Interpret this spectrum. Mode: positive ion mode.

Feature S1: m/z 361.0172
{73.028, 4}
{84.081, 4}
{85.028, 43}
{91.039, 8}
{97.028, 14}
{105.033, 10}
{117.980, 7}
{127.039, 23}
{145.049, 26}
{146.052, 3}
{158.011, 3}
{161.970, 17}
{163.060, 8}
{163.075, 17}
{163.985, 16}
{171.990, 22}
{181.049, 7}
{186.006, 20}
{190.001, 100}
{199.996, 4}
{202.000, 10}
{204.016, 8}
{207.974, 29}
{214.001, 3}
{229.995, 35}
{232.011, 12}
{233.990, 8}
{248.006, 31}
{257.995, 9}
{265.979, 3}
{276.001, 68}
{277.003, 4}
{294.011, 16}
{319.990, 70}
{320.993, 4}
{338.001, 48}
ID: Small ions: 163.060 C6H11O5+, 145.049 C6H9O4+, 127.039 C6H7O3+, 97.028 C5H5O2+, 91.039 C3H7O3+, 85.028 C4H5O2+. Retention time: 25 s.

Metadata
Source given for the study: built environment
Instrument: Q Exactive
Extract: 50% ethanol
Material: metal surface swab
Surface location: keypad
Setting: office building
Method: C18 positive ESI Q Exactive Plus
Dataset: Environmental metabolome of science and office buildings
Keywords: built environment
Accession: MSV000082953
